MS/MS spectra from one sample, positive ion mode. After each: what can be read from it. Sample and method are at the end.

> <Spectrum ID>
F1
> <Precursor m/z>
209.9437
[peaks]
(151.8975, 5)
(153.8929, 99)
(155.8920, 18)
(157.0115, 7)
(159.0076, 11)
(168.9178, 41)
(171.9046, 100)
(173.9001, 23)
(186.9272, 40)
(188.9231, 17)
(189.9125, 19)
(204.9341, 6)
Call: Reads as inorganic or metal-containing ion. Observed at 680 s.

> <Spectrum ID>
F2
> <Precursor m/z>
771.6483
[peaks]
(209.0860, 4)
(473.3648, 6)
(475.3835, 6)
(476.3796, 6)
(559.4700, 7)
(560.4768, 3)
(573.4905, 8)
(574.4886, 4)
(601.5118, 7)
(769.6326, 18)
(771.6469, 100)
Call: Ion formula probably C47H88NaO6+. A better scan would help confirm this. Observed at 657 s.

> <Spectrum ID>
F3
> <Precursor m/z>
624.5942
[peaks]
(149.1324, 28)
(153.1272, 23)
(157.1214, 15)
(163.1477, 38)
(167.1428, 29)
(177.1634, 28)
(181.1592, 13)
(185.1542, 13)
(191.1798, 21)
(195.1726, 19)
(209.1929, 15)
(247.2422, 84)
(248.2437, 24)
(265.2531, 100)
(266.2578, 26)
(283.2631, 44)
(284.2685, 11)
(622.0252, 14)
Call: Formula candidates: C39H78NO4+ (score 0.71, explains 71%). Under C39H78NO4+: main product ions: 283.2631 C18H35O2+, 265.2531 C18H33O+, 247.2422 C18H31+, 191.1798 C14H23+, 185.1542 C11H21O2+, 181.1592 C12H21O+, 177.1634 C13H21+, 167.1428 C11H19O+, 163.1477 C12H19+, 157.1214 C9H17O2+, 153.1272 C10H17O+. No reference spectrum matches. Observed at 653 s.

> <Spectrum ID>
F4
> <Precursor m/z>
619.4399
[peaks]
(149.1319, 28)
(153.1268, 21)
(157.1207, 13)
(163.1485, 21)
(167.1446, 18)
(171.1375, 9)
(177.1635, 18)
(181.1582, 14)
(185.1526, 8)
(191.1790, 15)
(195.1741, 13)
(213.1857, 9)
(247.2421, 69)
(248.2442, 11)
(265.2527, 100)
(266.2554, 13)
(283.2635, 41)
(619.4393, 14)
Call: Low-mass fragments fit 163.1485 C12H19+. No confident formula. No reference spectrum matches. Observed at 654 s.

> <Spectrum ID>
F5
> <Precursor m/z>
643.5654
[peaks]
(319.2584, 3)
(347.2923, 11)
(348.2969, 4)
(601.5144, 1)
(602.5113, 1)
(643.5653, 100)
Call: Ion formula probably C42H75O4+. A better scan would help confirm this. Observed at 655 s.
Peak formulas, by exact mass: 643.5653 = precursor | 347.2923 = C23H39O2+

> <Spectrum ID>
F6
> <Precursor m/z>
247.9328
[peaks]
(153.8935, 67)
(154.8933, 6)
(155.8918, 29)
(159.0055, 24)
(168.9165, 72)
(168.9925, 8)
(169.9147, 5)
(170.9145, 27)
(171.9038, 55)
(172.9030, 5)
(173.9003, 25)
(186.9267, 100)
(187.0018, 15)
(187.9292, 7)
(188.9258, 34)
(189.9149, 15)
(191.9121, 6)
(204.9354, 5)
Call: Reads as inorganic or metal-containing ion. Observed at 698 s.

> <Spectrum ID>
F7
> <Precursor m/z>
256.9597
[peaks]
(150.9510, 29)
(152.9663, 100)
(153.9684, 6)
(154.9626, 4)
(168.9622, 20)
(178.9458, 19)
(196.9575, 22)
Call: Reads as inorganic or metal-containing ion. Observed at 674 s.

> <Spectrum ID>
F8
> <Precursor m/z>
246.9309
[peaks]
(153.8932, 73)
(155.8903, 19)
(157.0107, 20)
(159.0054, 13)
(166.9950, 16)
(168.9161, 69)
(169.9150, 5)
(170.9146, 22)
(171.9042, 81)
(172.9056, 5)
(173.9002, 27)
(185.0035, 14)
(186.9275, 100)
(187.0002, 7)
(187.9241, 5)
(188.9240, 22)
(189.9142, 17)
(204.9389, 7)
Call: Reads as inorganic or metal-containing ion. Observed at 692 s.

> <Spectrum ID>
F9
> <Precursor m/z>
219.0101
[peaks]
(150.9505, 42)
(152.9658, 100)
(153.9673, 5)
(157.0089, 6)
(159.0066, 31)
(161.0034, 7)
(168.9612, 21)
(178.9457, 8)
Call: Reads as inorganic or metal-containing ion. Observed at 682 s.

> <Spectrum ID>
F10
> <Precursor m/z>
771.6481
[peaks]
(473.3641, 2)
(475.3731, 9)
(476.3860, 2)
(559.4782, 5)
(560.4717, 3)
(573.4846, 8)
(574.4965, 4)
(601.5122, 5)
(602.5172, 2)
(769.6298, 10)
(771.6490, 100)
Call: Ion formula probably C47H88NaO6+. A better scan would help confirm this. Observed at 659 s.

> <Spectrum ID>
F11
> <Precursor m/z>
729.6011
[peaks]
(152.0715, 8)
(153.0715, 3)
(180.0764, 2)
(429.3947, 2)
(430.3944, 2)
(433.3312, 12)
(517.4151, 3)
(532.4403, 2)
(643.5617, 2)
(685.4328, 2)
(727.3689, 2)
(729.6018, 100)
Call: Composition C44H82NaO6+; not identified further. A better scan would help confirm this. Observed at 661 s.

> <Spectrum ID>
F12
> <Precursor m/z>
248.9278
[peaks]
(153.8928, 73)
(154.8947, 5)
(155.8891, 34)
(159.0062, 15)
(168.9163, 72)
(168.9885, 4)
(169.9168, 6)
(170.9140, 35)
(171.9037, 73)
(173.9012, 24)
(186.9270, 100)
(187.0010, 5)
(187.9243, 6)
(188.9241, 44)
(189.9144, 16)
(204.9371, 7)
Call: Reads as inorganic or metal-containing ion. Observed at 679 s.

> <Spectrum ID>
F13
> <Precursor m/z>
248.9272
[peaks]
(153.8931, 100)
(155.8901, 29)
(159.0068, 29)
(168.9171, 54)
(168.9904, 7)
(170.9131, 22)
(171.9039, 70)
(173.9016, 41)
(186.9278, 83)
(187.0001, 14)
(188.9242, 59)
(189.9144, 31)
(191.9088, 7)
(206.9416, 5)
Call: Reads as inorganic or metal-containing ion. Observed at 712 s.

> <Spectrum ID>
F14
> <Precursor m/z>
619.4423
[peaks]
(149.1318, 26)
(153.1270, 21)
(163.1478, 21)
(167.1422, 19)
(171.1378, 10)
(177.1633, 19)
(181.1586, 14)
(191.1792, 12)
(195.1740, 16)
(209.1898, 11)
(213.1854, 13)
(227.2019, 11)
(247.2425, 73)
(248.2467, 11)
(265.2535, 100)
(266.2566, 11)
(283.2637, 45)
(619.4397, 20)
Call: Low-mass fragments fit 171.1378 C10H19O2+, 163.1478 C12H19+, 153.1270 C10H17O+. No confident formula. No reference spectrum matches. Observed at 657 s.

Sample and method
MS platform: maXis
Sample: run type: standard; material: synthetic acyl ester mixture with fatty acid C19:1; method: LC-MS/MS, maXis Q-ToF, positive mode
Title: Synthetic mixtures of acyl esters
